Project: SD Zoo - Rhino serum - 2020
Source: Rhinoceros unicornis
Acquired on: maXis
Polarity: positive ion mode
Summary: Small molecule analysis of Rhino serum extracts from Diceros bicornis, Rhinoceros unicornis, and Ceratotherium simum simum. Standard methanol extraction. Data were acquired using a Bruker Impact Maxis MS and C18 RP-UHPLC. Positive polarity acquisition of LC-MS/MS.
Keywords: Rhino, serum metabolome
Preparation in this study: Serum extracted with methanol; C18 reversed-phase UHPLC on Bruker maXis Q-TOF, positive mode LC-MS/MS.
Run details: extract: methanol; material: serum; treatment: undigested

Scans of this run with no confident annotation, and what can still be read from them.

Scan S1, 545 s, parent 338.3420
69.072 35
83.088 74
93.071 44 C7H9+
95.087 64 C7H11+
97.066 36
97.102 100 C7H13+
100.077 48
107.086 41 C8H11+
109.102 46 C8H13+
111.080 41 C7H11O+
111.117 45 C8H15+
114.091 43 C6H12NO+
121.102 66 C9H13+
125.097 44 C8H13O+
128.108 51 C7H14NO+
135.117 98 C10H15+
139.112 40 C9H15O+ (loss of C13H29N)
149.133 70 C11H17+ (loss of C11H27NO)
163.149 37 C12H19+ (loss of C10H25NO)
303.305 35 C22H39+ (loss of H2O + NH3)
321.316 49 C22H41O+ (loss of NH3)
338.341 56 precursor
Interpretation: Ion C22H44NO+, likely [M+H]+ of C22H43NO; structure open. Likely class: Fatty Acyls.

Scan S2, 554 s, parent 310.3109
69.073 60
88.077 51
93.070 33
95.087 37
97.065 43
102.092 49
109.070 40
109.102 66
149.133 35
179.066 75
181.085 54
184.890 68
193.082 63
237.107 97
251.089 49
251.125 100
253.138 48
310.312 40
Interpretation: Tentative composition C20H40NO+. A better scan would help confirm this. Much of the strong signal is not assigned to this ion.

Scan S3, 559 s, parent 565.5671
123.044 3
163.074 3
181.084 3
209.076 4
281.297 19 C18H37N2+
282.279 100 C18H36NO+
283.281 25
299.305 24 C18H39N2O+
300.309 4
309.326 13 C20H41N2+
310.310 90 C20H40NO+
311.313 20
327.338 25 C20H43N2O+
328.338 5
Interpretation: [M+H]+ of C36H72N2O2; probably N-[2-(hexadecanoylamino)ethyl]octadecanamide, CCCCCCCCCCCCCCCCCC(=O)NCCNC(=O)CCCCCCCCCCCCCCC or a near isomer.
Candidates for C36H72N2O2 [M+H]+, with the chance of each: 0.72 N-[2-(hexadecanoylamino)ethyl]octadecanamide, CCCCCCCCCCCCCCCCCC(=O)NCCNC(=O)CCCCCCCCCCCCCCC; 0.28 none of these

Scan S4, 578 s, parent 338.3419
69.071 41
81.071 42 C6H9+
83.087 94 C6H11+
93.070 50 C7H9+
95.086 84 C7H11+
97.065 50 C6H9O+
97.102 100 C7H13+
100.077 54 C5H10NO+
107.086 56 C8H11+
109.102 35 C8H13+
111.082 45 C7H11O+
114.090 54
121.102 44 C9H13+
125.096 37 C8H13O+
128.108 46 C7H14NO+
135.117 62 C10H15+
139.112 41 C9H15O+ (loss of C13H29N)
149.133 56 C11H17+ (loss of C11H27NO)
163.149 35 C12H19+ (loss of C10H25NO)
303.304 36 C22H39+ (loss of H2O + NH3)
321.315 39 C22H41O+ (loss of NH3)
338.343 63 precursor
Interpretation: Ion C22H44NO+, likely [M+H]+ of C22H43NO; structure open. Likely class: Fatty Acyls.

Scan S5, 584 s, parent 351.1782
123.042 22 C5H8NaO2+
123.079 8 C6H12NaO+
164.082 7
179.068 18 C8H12NaO3+ (loss of C9H16O3)
179.103 7
181.079 12
193.085 9 C9H14NaO3+ (loss of C8H14O3)
209.075 7
221.115 23 C11H18NaO3+ (loss of C6H10O3)
223.094 8 C10H16NaO4+ (loss of C7H12O2)
235.095 77 C11H16NaO4+ (loss of C6H12O2)
236.099 7
237.112 16 C13H17O4+ (loss of C4H11NaO2)
291.118 24
291.157 11 C15H24NaO4+ (loss of C2H4O2)
293.106 10
293.137 100 C14H22NaO5+ (loss of C3H6O)
294.138 18
295.152 9 C14H24NaO5+ (loss of C3H4O)
333.165 9
349.195 28
351.177 57 precursor
Interpretation: Ion C17H28NaO6+, likely [M+Na]+ of C17H28O6; structure open.

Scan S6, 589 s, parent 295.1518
123.042 23 C5H8NaO2+ (loss of C9H16O3)
123.080 4 C8H11O+ (loss of C6H13NaO4)
137.056 6
159.117 4 C12H15+ (loss of C2H9NaO5)
179.068 92 C8H12NaO3+ (loss of C6H12O2)
180.075 9
181.084 5 C8H14NaO3+ (loss of C6H10O2)
195.100 17 C9H16NaO3+ (loss of C5H8O2)
196.098 6
221.116 9 C11H18NaO3+ (loss of C3H6O2)
223.089 13
235.094 23 C11H16NaO4+ (loss of C3H8O)
235.129 13
236.091 5
237.110 100 C11H18NaO4+ (loss of C3H6O)
238.115 6
293.132 21
293.170 10
295.149 24
Interpretation: Tentative composition C14H24NaO5+.
Candidates for C14H24O5 [M+Na]+, with the chance of each: 0.16 1,2-bis[(4S)-2,2-dimethyl-1,3-dioxolan-4-yl]but-3-en-2-ol, C=CC(O)(CC1COC(C)(C)O1)C1COC(C)(C)O1; 0.84 none of these

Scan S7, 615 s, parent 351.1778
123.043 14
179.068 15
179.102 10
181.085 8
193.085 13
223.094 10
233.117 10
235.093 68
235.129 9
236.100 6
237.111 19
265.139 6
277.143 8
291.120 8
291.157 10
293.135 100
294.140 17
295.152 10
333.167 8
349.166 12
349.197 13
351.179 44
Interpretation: Tentative composition C17H28NaO6+. A better scan would help confirm this.

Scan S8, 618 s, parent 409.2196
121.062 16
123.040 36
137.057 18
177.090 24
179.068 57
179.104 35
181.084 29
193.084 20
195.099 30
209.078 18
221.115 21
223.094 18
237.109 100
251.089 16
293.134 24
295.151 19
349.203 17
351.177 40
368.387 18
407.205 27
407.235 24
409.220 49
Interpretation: Tentative composition C20H34NaO7+. This spectrum alone may not be enough to confirm it.

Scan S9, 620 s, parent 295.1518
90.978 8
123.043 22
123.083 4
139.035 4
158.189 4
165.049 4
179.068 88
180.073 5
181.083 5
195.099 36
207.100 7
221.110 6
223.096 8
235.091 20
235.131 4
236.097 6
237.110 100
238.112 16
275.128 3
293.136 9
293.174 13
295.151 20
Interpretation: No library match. Formula: undetermined.

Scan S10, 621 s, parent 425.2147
123.042 26 C5H8NaO2+
137.057 14 C6H10NaO2+
163.072 14
179.067 26
181.083 17 C8H14NaO3+
193.085 26 C9H14NaO3+
195.100 37 C9H16NaO3+
197.079 13 C8H14NaO4+
209.079 20 C9H14NaO4+
223.097 24 C12H15O4+
235.131 28 C12H20NaO3+ (loss of C8H14O5)
237.111 100 C11H18NaO4+ (loss of C9H16O4)
239.088 10
251.125 10 C12H20NaO4+ (loss of C8H14O4)
255.120 13 C11H20NaO5+ (loss of C9H14O3)
267.120 12
295.153 38 C14H24NaO5+ (loss of C6H10O3)
365.194 11 C18H30NaO6+ (loss of C2H4O2)
367.207 12
423.203 12
423.234 17
425.216 24 precursor
Interpretation: Ion C20H34NaO8+, likely [M+Na]+ of C20H34O8; structure open.

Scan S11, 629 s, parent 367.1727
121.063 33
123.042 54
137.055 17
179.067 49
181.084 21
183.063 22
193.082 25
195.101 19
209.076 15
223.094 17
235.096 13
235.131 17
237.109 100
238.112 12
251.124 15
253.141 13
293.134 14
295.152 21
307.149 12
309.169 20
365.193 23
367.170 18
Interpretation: Tentative composition C17H28NaO7+. A better scan would help confirm this.

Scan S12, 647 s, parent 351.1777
123.042 11 C5H8NaO2+
177.088 7
179.068 15 C8H12NaO3+ (loss of C9H16O3)
181.083 11 C8H14NaO3+ (loss of C9H14O3)
191.065 7
193.084 11 C9H14NaO3+ (loss of C8H14O3)
209.080 8 C9H14NaO4+ (loss of C8H14O2)
221.116 9 C11H18NaO3+ (loss of C6H10O3)
223.094 11 C10H16NaO4+ (loss of C7H12O2)
233.121 7
235.094 69 C11H16NaO4+ (loss of C6H12O2)
236.097 10
237.110 28 C11H18NaO4+ (loss of C6H10O2)
251.124 7
277.139 10
291.116 8
291.154 15
293.135 100
294.136 15
295.153 10 C14H24NaO5+ (loss of C3H4O)
349.171 18
351.179 37 precursor
Interpretation: Ion C17H28NaO6+, likely [M+Na]+ of C17H28O6; structure open. A better scan would help confirm this.

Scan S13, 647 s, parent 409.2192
123.042 24 C5H8NaO2+
163.074 14 C8H12NaO2+
177.089 15 C9H14NaO2+
179.067 71
179.105 19 C9H16NaO2+
181.083 24 C8H14NaO3+
193.083 19
195.100 41 C9H16NaO3+
197.075 13
209.080 26 C9H14NaO4+
221.115 19 C11H18NaO3+ (loss of C9H16O4)
223.092 29
235.130 12
237.109 100 C11H18NaO4+ (loss of C9H16O3)
291.156 12
295.149 14
335.186 11 C19H27O5+ (loss of CH7NaO2)
349.163 15 C17H26NaO6+ (loss of C3H8O)
349.196 16
351.178 37 C17H28NaO6+ (loss of C3H6O)
407.205 30
409.219 61 precursor
Interpretation: Ion C20H34NaO7+, likely [M+Na]+ of C20H34O7; structure open. A better scan would help confirm this.

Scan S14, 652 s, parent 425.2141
123.042 58 C5H8NaO2+
137.058 25 C6H10NaO2+
163.074 19 C8H12NaO2+
177.089 21 C9H14NaO2+
179.067 40
181.083 42 C8H14NaO3+
193.084 33 C9H14NaO3+
195.099 40 C9H16NaO3+
209.081 19 C11H13O4+
223.095 21 C10H16NaO4+
235.129 36
237.109 100
238.113 21
239.090 21 C10H16NaO5+ (loss of C10H18O3)
251.125 30 C12H20NaO4+ (loss of C8H14O4)
253.143 26 C12H22NaO4+ (loss of C8H12O4)
293.136 19 C14H22NaO5+ (loss of C6H12O3)
295.150 42
365.191 20
423.205 22
423.233 22
425.217 32 precursor
Interpretation: Ion C20H34NaO8+, likely [M+Na]+ of C20H34O8; structure open.

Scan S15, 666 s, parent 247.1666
83.061 9 C4H7N2+ (loss of C8H12N4)
107.060 4 C6H7N2+ (loss of C6H12N4)
124.088 100 C6H10N3+ (loss of C6H9N3)
125.090 12
148.086 23
165.114 7 C8H13N4+ (loss of C4H6N2)
189.114 4
Interpretation: Tentative composition C12H19N6+.

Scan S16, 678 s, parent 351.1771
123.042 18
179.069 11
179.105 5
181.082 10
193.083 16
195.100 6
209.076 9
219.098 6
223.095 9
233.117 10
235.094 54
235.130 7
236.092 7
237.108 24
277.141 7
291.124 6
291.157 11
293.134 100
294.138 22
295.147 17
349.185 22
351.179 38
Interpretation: Tentative composition C17H28NaO6+. A better scan would help confirm this.

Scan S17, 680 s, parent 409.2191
123.042 33 C5H8NaO2+
137.056 15
179.068 76 C8H12NaO3+
179.105 29 C9H16NaO2+
181.082 14
183.063 16 C7H12NaO4+
193.082 21
195.100 36 C9H16NaO3+
197.081 17 C10H13O4+
209.078 20 C9H14NaO4+
221.113 14
223.093 24
235.133 15 C14H19O3+ (loss of C6H15NaO4)
237.110 100 C11H18NaO4+ (loss of C9H16O3)
249.114 14
291.156 14
295.150 15
349.162 20 C17H26NaO6+ (loss of C3H8O)
351.176 39
407.206 27
407.236 25
409.221 49 precursor
Interpretation: Tentative composition C20H34NaO7+. This spectrum alone may not be enough to confirm it.

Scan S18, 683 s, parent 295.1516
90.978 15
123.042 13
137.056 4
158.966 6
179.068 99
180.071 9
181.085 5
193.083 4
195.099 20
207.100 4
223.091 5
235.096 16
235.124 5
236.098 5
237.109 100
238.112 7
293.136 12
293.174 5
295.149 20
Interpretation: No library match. Formula: undetermined.

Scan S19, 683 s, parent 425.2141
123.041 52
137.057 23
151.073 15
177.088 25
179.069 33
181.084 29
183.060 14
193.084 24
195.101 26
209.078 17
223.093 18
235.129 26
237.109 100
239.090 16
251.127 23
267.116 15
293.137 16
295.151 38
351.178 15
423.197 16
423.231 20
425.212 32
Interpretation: Ion C20H34NaO8+, likely [M+Na]+ of C20H34O8; structure open.

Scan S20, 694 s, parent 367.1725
121.063 35 C6H10NaO+
123.042 42 C5H8NaO2+
137.058 22 C6H10NaO2+
177.091 14 C11H13O2+ (loss of C6H15NaO5)
179.068 60 C8H12NaO3+ (loss of C9H16O4)
179.105 14 C9H16NaO2+ (loss of C8H12O5)
181.083 25 C8H14NaO3+ (loss of C9H14O4)
183.063 28 C7H12NaO4+ (loss of C10H16O3)
193.083 19 C9H14NaO3+ (loss of C8H14O4)
195.100 33 C9H16NaO3+ (loss of C8H12O4)
209.078 17
221.115 11 C11H18NaO3+ (loss of C6H10O4)
223.093 14
235.131 16 C12H20NaO3+ (loss of C5H8O4)
237.109 100
238.113 11
307.113 12
307.149 26
309.166 25
365.159 13
365.193 18
367.174 19 precursor
Interpretation: Tentative composition C17H28NaO7+. This spectrum alone may not be enough to confirm it.

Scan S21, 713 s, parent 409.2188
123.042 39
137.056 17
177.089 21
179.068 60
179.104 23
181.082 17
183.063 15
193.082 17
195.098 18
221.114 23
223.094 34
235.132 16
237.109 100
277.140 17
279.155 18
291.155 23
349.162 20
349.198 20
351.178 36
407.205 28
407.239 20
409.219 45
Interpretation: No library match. Formula: undetermined. Precursor loses C2H4O2 to 349.198.

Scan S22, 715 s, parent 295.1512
90.978 31
123.042 9 C5H8NaO2+ (loss of C9H16O3)
137.057 6 C6H10NaO2+ (loss of C8H14O3)
158.965 19
177.089 6 C9H14NaO2+ (loss of C5H10O3)
179.068 100 C8H12NaO3+ (loss of C6H12O2)
180.073 6
181.081 4
186.222 3
195.099 22
205.086 4
221.119 4
223.096 5
235.095 19 C11H16NaO4+ (loss of C3H8O)
235.128 4
237.110 74 C11H18NaO4+ (loss of C3H6O)
238.114 9
293.136 9
293.167 7
295.150 20 precursor
Interpretation: Tentative composition C14H24NaO5+.
Candidates for C14H24O5 [M+Na]+, with the chance of each: 0.16 1,2-bis[(4S)-2,2-dimethyl-1,3-dioxolan-4-yl]but-3-en-2-ol, C=CC(O)(CC1COC(C)(C)O1)C1COC(C)(C)O1; 0.84 none of these

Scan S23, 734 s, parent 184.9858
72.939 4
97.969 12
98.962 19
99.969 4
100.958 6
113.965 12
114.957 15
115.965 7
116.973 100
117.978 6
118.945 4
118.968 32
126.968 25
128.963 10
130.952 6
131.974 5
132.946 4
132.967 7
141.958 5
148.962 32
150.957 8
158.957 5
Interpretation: Reads as inorganic or metal-containing ion.

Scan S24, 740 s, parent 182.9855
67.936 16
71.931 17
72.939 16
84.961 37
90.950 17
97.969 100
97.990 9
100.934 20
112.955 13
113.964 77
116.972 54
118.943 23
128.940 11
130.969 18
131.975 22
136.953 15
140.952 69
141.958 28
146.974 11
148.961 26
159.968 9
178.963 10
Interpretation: Reads as inorganic or metal-containing ion.
